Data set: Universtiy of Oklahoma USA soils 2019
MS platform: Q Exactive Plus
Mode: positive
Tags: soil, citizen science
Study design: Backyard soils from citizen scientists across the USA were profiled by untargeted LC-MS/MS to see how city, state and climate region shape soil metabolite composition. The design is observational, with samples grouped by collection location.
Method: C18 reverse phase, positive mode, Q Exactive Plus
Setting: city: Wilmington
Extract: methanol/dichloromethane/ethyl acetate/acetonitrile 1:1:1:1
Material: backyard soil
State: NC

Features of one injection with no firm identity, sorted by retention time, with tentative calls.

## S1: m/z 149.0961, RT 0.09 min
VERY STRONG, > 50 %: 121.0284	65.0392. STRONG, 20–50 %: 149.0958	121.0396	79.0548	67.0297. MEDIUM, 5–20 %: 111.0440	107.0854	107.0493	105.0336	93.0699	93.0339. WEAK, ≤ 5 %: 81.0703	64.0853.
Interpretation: Ion formula C10H13O+; adduct and structure open. Estimated probability 0.99.
Fragment ions: m/z 149.0958 C10H13O+ precursor | m/z 107.0854 C8H11+ loss of C2H2O | m/z 107.0493 C7H7O+ loss of C3H6 | m/z 105.0336 C7H5O+ loss of C3H8 | m/z 93.0699 C7H9+ loss of C3H4O | m/z 93.0339 C6H5O+ loss of C4H8 | m/z 81.0703 C6H9+ loss of C4H4O | m/z 79.0548 C6H7+ loss of C4H6O | m/z 65.0392 C5H5+ loss of C5H8O
Candidates for C10H14O2 [M+H-H2O]+, with the chance of each: 4-butoxyphenol, CCCCOc1ccc(O)cc1, p=0.30 | not listed, p=0.70

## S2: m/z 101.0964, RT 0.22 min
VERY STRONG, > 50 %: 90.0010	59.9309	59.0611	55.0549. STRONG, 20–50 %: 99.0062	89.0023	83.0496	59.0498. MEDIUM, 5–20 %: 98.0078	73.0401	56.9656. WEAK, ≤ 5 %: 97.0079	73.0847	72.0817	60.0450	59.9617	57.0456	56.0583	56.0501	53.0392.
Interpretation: Ion formula C6H13O+; adduct and structure open. This scan alone may not settle the call. Some main peaks are unassigned, so the spectrum may be mixed.

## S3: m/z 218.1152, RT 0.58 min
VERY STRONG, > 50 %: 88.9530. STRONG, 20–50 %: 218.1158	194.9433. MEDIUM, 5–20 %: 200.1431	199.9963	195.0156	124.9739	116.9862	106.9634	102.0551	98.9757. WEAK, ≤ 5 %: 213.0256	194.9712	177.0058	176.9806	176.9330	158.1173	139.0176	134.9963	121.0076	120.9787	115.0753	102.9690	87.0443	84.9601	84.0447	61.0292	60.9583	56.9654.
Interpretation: Best ion formula, uncertain: C11H17NNaO2+. This ion alone may not settle the call. Some main peaks are unassigned, so the spectrum may be mixed.

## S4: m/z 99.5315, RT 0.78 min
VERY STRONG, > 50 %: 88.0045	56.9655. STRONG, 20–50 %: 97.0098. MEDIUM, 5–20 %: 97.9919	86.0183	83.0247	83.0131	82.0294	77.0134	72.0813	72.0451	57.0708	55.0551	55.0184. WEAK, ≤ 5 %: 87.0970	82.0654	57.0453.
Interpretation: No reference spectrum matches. No confident formula.

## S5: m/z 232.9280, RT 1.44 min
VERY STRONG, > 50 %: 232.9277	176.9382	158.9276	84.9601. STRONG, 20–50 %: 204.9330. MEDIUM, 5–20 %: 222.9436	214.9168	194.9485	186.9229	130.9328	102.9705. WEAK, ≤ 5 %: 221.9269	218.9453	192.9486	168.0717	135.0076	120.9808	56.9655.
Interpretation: Reads as inorganic or metal-containing ion. Estimated probability 0.80.

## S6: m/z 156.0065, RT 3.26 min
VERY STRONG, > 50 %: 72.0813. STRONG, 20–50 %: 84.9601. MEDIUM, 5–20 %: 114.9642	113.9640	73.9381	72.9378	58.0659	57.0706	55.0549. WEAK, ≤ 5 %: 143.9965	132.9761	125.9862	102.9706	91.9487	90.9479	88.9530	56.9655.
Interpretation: Reads as inorganic or metal-containing ion. This scan alone may not settle the call. Estimated probability 0.78.

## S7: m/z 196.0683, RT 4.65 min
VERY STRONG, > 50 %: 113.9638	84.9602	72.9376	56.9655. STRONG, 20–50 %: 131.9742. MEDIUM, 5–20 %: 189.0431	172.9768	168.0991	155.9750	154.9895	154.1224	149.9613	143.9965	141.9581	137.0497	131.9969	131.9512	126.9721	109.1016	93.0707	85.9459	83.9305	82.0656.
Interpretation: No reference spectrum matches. No confident formula.

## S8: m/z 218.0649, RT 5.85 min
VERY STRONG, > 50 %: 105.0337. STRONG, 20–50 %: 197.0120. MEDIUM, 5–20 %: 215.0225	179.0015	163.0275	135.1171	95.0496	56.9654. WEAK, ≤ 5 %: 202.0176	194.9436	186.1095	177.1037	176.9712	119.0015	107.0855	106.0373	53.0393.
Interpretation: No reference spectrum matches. No confident formula.

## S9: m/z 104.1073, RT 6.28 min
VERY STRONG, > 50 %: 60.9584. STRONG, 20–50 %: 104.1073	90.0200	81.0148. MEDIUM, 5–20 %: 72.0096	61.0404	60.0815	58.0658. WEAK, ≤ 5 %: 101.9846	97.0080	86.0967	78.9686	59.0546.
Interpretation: Best ion formula, uncertain: C5H14NO+. This scan alone may not settle the call. Some main peaks are unassigned, so the spectrum may be mixed.

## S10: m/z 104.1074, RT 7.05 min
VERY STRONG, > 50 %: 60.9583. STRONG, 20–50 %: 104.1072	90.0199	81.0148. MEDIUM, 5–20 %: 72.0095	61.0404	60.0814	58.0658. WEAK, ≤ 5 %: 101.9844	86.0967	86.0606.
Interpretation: Best ion formula, uncertain: C5H14NO+. Some main peaks are unassigned, so the spectrum may be mixed.

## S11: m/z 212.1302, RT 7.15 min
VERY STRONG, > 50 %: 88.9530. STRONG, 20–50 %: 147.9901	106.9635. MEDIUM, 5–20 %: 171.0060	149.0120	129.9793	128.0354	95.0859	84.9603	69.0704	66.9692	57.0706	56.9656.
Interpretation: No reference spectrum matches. No confident formula. Small ions: 95.0859 C7H11+, 69.0704 C5H9+, 57.0706 C4H9+.

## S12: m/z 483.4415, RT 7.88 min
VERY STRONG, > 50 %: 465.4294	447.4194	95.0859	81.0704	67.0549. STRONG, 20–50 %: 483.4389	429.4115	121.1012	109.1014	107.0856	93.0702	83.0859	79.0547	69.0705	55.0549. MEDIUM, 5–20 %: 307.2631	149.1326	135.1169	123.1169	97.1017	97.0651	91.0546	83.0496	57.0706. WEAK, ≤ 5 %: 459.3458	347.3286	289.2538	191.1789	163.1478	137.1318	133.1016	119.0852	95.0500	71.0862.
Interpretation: C30H59O4+; most likely C30H58O4 as [M+H]+. No structure assigned. Class: Fatty Acyls. Estimated probability 0.83.
Fragment ions: m/z 483.4389 C30H59O4+ precursor | m/z 465.4294 C30H57O3+ loss of H2O | m/z 447.4194 C30H55O2+ loss of 2 H2O | m/z 429.4115 C30H53O+ loss of 3 H2O | m/z 163.1478 C12H19+ | m/z 149.1326 C11H17+ | m/z 135.1169 C10H15+ | m/z 123.1169 C9H15+ | m/z 121.1012 C9H13+ | m/z 109.1014 C8H13+ | m/z 107.0856 C8H11+ | m/z 97.1017 C7H13+ | m/z 97.0651 C6H9O+ | m/z 95.0859 C7H11+ | m/z 95.0500 C6H7O+ | m/z 93.0702 C7H9+ | m/z 91.0546 C7H7+ | m/z 83.0859 C6H11+ | m/z 83.0496 C5H7O+ | m/z 81.0704 C6H9+ | m/z 79.0547 C6H7+ | m/z 71.0862 C5H11+ | m/z 69.0705 C5H9+ | m/z 67.0549 C5H7+ | m/z 57.0706 C4H9+ | m/z 55.0549 C4H7+
Candidates for C30H58O4 [M+H]+, with the chance of each: CCCCCCCCCCC(O)C1CCC(C2CCC(C(O)CCCCCCCCCC)O2)O1, p=0.11 | CCCCCCCCCCCCC(O)C1CCC(C2CCC(C(O)CCCCCCCC)O2)O1, p=0.06 | not listed, p=0.83

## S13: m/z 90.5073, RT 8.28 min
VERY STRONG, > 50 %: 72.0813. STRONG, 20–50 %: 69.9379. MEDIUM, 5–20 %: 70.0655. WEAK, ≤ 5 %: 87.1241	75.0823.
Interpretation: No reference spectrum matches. No confident formula.

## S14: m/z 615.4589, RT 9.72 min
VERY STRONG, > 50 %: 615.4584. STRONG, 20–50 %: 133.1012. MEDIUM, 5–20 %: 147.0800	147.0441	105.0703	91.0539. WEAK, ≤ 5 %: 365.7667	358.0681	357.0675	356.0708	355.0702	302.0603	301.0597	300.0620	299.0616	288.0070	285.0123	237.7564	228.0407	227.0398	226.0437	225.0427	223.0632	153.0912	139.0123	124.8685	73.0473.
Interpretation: Best ion formula, uncertain: C36H64NaO6+. This scan alone may not settle the call. Estimated probability 0.80.
Fragment ions: m/z 615.4584 C36H64NaO6+ precursor | m/z 147.0800 C10H11O+ | m/z 147.0441 C9H7O2+ | m/z 133.1012 C10H13+ | m/z 105.0703 C8H9+ | m/z 91.0539 C7H7+

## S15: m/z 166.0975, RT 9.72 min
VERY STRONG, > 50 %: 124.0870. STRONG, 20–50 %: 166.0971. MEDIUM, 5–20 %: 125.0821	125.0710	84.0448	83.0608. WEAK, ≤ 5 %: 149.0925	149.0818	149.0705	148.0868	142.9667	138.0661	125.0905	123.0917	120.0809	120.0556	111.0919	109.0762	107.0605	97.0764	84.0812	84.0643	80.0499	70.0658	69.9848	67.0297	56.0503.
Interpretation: C8H12N3O+; most likely C8H11N3O as [M+H]+. No structure assigned. Estimated probability 0.87.
Fragment ions: m/z 166.0971 C8H12N3O+ precursor | m/z 125.0710 C6H9N2O+ loss of C2H3N | m/z 124.0870 C6H10N3+ loss of C2H2O | m/z 107.0605 C6H7N2+ loss of C2H5NO | m/z 84.0448 C4H6NO+ loss of C4H6N2 | m/z 83.0608 C4H7N2+ loss of C4H5NO
Candidates for C8H11N3O [M+H]+, with the chance of each: N-(2,5-dimethylpyrimidin-4-yl)acetamide, CC(=O)Nc1nc(C)ncc1C (in silico), p=0.09 | CC(=O)Nc1cnc(C)nc1C (in silico), p=0.04 | CC(=O)Nc1nc(C)cnc1C (in silico), p=0.04 | not listed, p=0.83

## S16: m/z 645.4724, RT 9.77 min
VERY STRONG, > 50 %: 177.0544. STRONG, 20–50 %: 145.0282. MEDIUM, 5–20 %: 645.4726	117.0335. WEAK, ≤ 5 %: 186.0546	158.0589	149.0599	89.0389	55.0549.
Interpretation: Best ion formula, uncertain: C39H65O7+. Estimated probability 0.87.
Fragment ions: m/z 645.4726 C39H65O7+ precursor | m/z 177.0544 C10H9O3+ | m/z 149.0599 C9H9O2+ | m/z 145.0282 C9H5O2+ | m/z 117.0335 C8H5O+ | m/z 89.0389 C7H5+
